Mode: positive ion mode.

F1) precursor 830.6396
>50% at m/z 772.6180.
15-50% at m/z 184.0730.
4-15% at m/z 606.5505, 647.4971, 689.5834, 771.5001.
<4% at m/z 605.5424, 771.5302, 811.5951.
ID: Tentative composition C46H90N2O8P+. What was isolated is the M+1 isotope of that ion. Estimated probability 0.51. Observed at 7.4 min.

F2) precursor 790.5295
>50% at m/z 790.5319 [C43H78NNaO8P+ precursor].
15-50% at m/z 184.0738, 605.5486.
4-15% at m/z 185.0773, 186.0777, 604.5479, 649.5052, 649.5347, 747.5013, 774.6069.
<4% at m/z 164.0118, 187.0782, 341.3157, 607.5001, 607.5244, 627.5236, 628.5854, 731.4960 [C41H73NaO7P+ (loss of C2H5NO)], 732.5461, 744.5810, 745.5609, 746.6115, 768.6019, 774.5860.
ID: Tentative composition C43H78NNaO8P+. Another ion of the same compound would help confirm this. Estimated probability 0.80. Observed at 7.0 min.

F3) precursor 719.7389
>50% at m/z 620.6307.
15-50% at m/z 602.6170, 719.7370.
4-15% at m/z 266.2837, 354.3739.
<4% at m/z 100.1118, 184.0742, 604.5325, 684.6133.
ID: Tentative formulas, best first: C47H95N2O2+ (52% of fragment height). Observed at 8.8 min.

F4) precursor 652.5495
>50% at m/z 652.5508.
15-50% at m/z 355.2849 [C21H39O4+], 379.2851 [C23H39O4+], 575.5023 [C37H67O4+ (loss of C2H7NO2)].
4-15% at m/z 407.3115, 617.5443, 634.6426.
<4% at m/z 59.0643, 239.2358 [C16H31O+], 263.2338, 268.2661, 337.2701, 353.2671 [C21H37O4+], 355.3151, 378.3734 [C25H48NO+], 381.3037, 435.3445 [C27H47O4+], 519.4478, 535.5263, 547.4755, 553.5164 [C35H69O4+ (loss of C4H5NO2)], 616.6070, 634.6007, 635.5175, 635.5327, 650.5483.
ID: Tentative composition C39H74NO6+. Observed at 8.0 min.

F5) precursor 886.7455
>50% at m/z 886.7455 [C55H100NO7+ precursor].
15-50% at m/z 589.4804 [C37H65O5+], 613.4827 [C39H65O5+], 869.7169.
4-15% at m/z 575.5034 [C37H67O4+], 587.4669 [C37H63O5+], 591.5021 [C37H67O5+], 599.5081 [C39H67O4+], 601.5164 [C39H69O4+].
<4% at m/z 184.0730, 263.2420, 277.2142, 337.2805, 563.4583, 565.4803 [C35H65O5+], 571.4688, 573.4884 [C37H65O4+], 603.5299, 615.4922, 804.5396, 851.7108 [C55H95O6+ (loss of H2O + NH3)], 868.7275, 883.9087.
ID: Ion formula C55H100NO7+; adduct and structure open. Likely class: Glycerolipids. Estimated probability 0.98. Observed at 9.1 min.

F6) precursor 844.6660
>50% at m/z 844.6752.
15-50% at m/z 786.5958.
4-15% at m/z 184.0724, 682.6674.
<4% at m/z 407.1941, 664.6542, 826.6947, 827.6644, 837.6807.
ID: A weak lead: PC 40:2, C48H92NO8P, [M+H]+. What was isolated is the M+2 isotope of that ion. Estimated probability 0.54. Observed at 8.3 min.

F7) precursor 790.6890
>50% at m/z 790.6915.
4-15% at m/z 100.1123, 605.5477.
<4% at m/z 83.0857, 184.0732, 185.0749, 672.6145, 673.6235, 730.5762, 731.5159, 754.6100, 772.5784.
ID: Small ions: 100.1123 C6H14N+, 83.0857 C6H11+. Observed at 8.9 min.

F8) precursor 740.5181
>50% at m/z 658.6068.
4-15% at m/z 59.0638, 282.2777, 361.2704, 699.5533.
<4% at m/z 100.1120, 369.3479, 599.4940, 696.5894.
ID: Tentative composition C41H75NO8P+. Observed at 8.6 min.

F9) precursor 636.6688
>50% at m/z 636.6627 [C42H86NO2+ precursor].
15-50% at m/z 268.2997 [C18H38N+], 618.6522 [C42H84NO+ (loss of H2O)].
4-15% at m/z 368.3887 [C24H50NO+].
<4% at m/z 267.1930, 268.1942, 282.2796, 286.3081, 537.5289, 562.6010, 601.5176, 619.6420 [C42H83O2+ (loss of NH3)].
ID: [M+H]+ of C42H85NO2; a weak lead is N-[(2S,3R)-3-hydroxyoctadecan-2-yl]tetracosanamide, CCCCCCCCCCCCCCCCCCCCCCCC(=O)NC(C)C(O)CCCCCCCCCCCCCCC or something close to it. Estimated probability 0.53. Observed at 9.3 min.
Chance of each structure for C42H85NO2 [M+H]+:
- N-[(2S,3R)-3-hydroxyoctadecan-2-yl]tetracosanamide, CCCCCCCCCCCCCCCCCCCCCCCC(=O)NC(C)C(O)CCCCCCCCCCCCCCC: 0.53
- N-(1-hydroxyoctadecan-2-yl)tetracosanamide, CCCCCCCCCCCCCCCCCCCCCCCC(=O)NC(CO)CCCCCCCCCCCCCCCC: 0.05
- not listed: 0.42

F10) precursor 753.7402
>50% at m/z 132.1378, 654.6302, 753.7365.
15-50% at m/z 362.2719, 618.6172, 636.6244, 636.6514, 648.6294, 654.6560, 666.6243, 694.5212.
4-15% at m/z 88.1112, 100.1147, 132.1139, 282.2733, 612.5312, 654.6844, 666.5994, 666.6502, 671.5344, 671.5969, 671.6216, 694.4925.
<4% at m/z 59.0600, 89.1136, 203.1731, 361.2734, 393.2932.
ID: Small ions: 132.1378 C7H18NO+, 132.1139 C5H14N3O+, 88.1112 C5H14N+. Observed at 8.5 min.

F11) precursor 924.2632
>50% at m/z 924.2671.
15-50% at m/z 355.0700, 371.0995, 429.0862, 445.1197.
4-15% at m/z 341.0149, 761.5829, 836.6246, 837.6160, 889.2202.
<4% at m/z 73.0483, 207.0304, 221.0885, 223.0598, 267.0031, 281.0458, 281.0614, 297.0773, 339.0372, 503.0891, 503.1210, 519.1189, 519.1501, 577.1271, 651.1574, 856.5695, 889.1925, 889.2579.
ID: Reads as siloxane background ion. Estimated probability 0.95. Observed at 6.7 min.

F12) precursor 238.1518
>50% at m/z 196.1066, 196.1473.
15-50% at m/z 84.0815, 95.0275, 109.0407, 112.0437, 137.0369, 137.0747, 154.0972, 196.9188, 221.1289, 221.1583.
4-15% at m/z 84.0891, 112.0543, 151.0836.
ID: Neutral losses: C3H6 to 196.1066. Small ions: 84.0815 C5H10N+. Possible markers: 84.0815 (lysine or pipecolate immonium). Observed at 7.6 min.

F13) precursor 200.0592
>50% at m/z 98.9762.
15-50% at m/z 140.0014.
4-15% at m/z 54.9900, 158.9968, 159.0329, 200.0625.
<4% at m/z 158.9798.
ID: Reads as calcium adduct ion (CaC7H14NO3+). Estimated probability 0.58. Observed at 8.2 min.

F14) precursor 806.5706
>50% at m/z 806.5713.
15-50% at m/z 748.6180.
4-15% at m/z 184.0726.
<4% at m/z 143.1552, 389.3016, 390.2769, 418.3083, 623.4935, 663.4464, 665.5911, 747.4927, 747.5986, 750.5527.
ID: Tentative composition C46H81NO8P+. This scan alone may not settle the call. Observed at 7.6 min.

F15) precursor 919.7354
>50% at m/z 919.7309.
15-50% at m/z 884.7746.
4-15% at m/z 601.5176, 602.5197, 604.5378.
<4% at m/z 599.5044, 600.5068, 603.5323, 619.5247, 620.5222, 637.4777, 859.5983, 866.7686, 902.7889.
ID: Ion formula C57H100NaO7+; adduct and structure open. Another ion of the same compound would help confirm this. Observed at 9.4 min.

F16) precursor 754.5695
>50% at m/z 754.5703 [C43H81NO7P+ precursor].
15-50% at m/z 363.2896 [C23H39O3+], 613.5507.
4-15% at m/z 392.2912 [C20H43NO4P+].
<4% at m/z 271.2394, 294.3130, 307.2972, 335.2556, 337.2704, 362.2746, 391.3165, 393.2998, 466.3280, 486.3016 [C25H45NO6P+], 736.5570.
ID: A weak lead: PE O-38:4, C43H80NO7P, [M+H]+. Estimated probability 0.60. Observed at 7.5 min.

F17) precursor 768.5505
>50% at m/z 184.0735 [C5H15NO4P+], 627.5353 [C41H71O4+ (loss of C2H8NO4P)].
ID: Tentative composition C43H79NO8P+. Estimated probability 0.68. Observed at 6.8 min.

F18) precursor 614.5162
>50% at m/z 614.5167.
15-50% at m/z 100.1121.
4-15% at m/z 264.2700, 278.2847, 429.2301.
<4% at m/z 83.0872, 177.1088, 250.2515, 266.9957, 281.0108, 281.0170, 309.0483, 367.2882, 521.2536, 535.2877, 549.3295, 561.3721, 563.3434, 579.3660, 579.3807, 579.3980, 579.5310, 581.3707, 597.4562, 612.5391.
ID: Small ions: 100.1121 C6H14N+. Tentative formulas, best first: C39H68NO4+ (42% of fragment height). Observed at 8.8 min.

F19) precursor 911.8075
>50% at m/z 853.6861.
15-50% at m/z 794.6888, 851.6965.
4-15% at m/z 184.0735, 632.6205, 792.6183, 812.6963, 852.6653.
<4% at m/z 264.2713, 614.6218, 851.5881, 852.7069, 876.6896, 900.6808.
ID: Tentative composition C54H107N2O8+. Observed at 8.4 min.

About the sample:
Sample origin: Homo sapiens
Material: plasma
Method: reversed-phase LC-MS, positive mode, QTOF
Treatment: rest
Clinical group: scleroderma, low risk of PAH
Project: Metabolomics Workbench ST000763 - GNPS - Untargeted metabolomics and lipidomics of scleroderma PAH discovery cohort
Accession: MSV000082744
